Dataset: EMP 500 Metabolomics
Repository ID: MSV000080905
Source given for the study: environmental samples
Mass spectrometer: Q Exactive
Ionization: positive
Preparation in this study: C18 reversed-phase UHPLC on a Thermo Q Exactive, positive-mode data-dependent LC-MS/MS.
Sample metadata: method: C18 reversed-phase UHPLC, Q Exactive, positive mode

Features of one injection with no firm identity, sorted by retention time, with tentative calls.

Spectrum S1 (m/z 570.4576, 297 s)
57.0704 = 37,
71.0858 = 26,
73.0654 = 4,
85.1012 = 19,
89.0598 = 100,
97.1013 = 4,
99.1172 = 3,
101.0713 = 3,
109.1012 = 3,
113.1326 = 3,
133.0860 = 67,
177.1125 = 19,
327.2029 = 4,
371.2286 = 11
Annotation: [M+NH4]+ of C29H60O9; a weak lead is CCCCCCCCCCCCCOCCOCCOCCOCCOCCOCCOCCOCCO or something close to it. Class: Organooxygen compounds. Confidence 0.52.
Candidates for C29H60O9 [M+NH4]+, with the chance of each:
- 0.41 CCCCCCCCCCCCCOCCOCCOCCOCCOCCOCCOCCOCCO
- 0.10 CC(C)CCCCCCCCCCOCCOCCOCCOCCOCCOCCOCCOCCO
- 0.49 not listed

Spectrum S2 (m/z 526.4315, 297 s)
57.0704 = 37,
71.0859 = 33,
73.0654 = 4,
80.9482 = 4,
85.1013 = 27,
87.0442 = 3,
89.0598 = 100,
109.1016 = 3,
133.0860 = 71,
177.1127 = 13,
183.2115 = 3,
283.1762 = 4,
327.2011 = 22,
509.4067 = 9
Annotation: [M+NH4]+ of C27H56O8; probably CCCCCCCCCCCCCOCCOCCOCCOCCOCCOCCOCCO or a near isomer. Class: Organooxygen compounds. Confidence 0.70.
Candidates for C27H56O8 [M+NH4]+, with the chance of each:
- 0.70 CCCCCCCCCCCCCOCCOCCOCCOCCOCCOCCOCCO
- 0.04 CC(C)CCCCCCCCCCOCCOCCOCCOCCOCCOCCOCCO
- 0.26 not listed

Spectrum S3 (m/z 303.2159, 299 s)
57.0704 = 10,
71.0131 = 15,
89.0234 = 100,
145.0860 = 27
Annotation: Tentatively dibutyl 2-butoxybutanedioate, CCCCOC(=O)CC(OCCCC)C(=O)OCCCC (C16H30O5, [M+H]+). Confidence 0.60.
Candidates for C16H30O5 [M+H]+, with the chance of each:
- 0.60 dibutyl 2-butoxybutanedioate, CCCCOC(=O)CC(OCCCC)C(=O)OCCCC
- 0.09 bis(2-methylpropyl) 2-(2-methylpropoxy)butanedioate, CC(C)COC(=O)CC(OCC(C)C)C(=O)OCC(C)C
- 0.31 not listed

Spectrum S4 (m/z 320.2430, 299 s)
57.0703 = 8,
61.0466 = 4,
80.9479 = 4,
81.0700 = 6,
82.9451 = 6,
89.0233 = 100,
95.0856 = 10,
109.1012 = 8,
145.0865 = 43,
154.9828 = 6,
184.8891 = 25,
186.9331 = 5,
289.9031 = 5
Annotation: C16H34NO5+; most likely C16H30O5 as [M+NH4]+. No structure assigned. Confidence 0.76.

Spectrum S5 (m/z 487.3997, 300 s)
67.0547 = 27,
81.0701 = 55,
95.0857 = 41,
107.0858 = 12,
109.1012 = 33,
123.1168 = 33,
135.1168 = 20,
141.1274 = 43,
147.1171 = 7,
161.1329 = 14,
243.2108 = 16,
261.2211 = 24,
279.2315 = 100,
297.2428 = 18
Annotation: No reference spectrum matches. Tentative formulas, best first: C28H55O6+ 0.64. The first would be C28H54O6 as [M+H]+. Low-mass fragments fit 123.1168 C9H15+, 109.1012 C8H13+, 95.0857 C7H11+, 81.0701 C6H9+, 67.0547 C5H7+.

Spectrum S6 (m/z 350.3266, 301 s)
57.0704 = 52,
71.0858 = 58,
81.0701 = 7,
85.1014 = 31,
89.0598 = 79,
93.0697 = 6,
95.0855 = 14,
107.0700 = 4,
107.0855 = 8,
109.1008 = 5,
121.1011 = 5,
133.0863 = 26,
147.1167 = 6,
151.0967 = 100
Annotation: [M+NH4]+ of C19H40O4; a weak lead is 2-[2-(2-tridecoxyethoxy)ethoxy]ethanol, CCCCCCCCCCCCCOCCOCCOCCO or something close to it. Confidence 0.56.
Candidates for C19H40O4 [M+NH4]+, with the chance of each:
- 0.56 2-[2-(2-tridecoxyethoxy)ethoxy]ethanol, CCCCCCCCCCCCCOCCOCCOCCO
- 0.07 2-[2-[2-(11-methyldodecoxy)ethoxy]ethoxy]ethanol, CC(C)CCCCCCCCCCOCCOCCOCCO
- 0.37 not listed

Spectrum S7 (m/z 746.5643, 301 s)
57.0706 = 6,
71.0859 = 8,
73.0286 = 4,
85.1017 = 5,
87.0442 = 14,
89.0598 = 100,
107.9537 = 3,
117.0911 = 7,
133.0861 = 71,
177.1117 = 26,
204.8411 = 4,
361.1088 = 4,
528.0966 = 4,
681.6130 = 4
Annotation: C37H80NO13+; most likely C37H76O13 as [M+NH4]+. No structure assigned. Class: Organooxygen compounds. Confidence 0.87.
Candidates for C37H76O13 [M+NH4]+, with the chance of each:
- 0.46 CCCCCCCCCCCCCOCCOCCOCCOCCOCCOCCOCCOCCOCCOCCOCCOCCO
- 0.04 CC(C)CCCCCCCCCCOCCOCCOCCOCCOCCOCCOCCOCCOCCOCCOCCOCCO
- 0.50 not listed

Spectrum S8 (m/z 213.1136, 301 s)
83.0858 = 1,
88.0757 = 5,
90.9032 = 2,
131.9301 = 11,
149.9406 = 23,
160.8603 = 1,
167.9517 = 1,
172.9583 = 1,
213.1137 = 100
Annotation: Reads as inorganic or metal-containing ion. Confidence 0.80.

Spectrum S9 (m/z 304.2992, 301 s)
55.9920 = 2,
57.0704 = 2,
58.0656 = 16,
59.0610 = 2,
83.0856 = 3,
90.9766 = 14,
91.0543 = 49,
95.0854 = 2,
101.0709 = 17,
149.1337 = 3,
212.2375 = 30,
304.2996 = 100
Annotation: [M]+ of C21H38N; probably Benzododecinium, CCCCCCCCCCCC[N+](C)(C)Cc1ccccc1 or a near isomer. Confidence 0.72.
Candidates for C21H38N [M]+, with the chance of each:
- 0.72 Benzododecinium, CCCCCCCCCCCC[N+](C)(C)Cc1ccccc1
- 0.28 not listed

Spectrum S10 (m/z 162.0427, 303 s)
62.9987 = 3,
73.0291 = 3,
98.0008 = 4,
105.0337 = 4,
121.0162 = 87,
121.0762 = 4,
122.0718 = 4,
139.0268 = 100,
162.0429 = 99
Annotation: Likely calcium adduct ion: CaC2H10N4O2+. Confidence 0.67.

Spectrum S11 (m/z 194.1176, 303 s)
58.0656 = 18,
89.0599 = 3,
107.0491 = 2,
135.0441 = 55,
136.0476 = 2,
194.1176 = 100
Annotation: C11H16NO2+; most likely C11H16NO2 as [M]+. No structure assigned. Confidence 0.88.
Candidates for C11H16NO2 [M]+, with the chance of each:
- 0.57 (4-carboxyphenyl)methyl-trimethylazanium, C[N+](C)(C)Cc1ccc(C(=O)O)cc1
- 0.06 (3-carboxyphenyl)methyl-trimethylazanium, C[N+](C)(C)Cc1cccc(C(=O)O)c1
- 0.37 not listed

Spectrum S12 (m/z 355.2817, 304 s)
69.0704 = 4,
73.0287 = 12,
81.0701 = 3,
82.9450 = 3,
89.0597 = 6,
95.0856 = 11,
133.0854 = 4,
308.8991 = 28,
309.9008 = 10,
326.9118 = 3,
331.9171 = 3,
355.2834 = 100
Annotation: Best ion formula, uncertain: C19H40NaO4+. This scan alone may not settle the call.

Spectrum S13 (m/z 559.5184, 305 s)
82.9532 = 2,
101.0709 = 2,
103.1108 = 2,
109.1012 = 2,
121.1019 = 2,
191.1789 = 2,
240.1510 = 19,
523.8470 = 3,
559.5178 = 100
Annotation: Best ion formula, uncertain: C36H67N2O2+. This scan alone may not settle the call. Confidence 0.78.

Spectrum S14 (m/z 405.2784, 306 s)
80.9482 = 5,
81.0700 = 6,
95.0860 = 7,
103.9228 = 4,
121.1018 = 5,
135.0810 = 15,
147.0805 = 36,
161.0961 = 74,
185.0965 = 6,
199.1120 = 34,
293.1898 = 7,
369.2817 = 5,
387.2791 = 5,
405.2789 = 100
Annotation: Best ion formula, uncertain: C28H37O2+. Confidence 0.64.
Candidates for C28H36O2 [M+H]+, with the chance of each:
- 0.11 CCC=COc1ccccc1C(CCC)c1cccc(OC=CCC)c1C=CCC
- 0.89 not listed

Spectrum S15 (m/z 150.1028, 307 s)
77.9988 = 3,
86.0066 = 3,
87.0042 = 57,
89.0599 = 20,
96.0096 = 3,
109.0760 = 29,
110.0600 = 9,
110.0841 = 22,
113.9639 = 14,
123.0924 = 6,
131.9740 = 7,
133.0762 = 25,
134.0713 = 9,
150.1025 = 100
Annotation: Ion formula C8H12N3+; adduct and structure open. This scan alone may not settle the call.
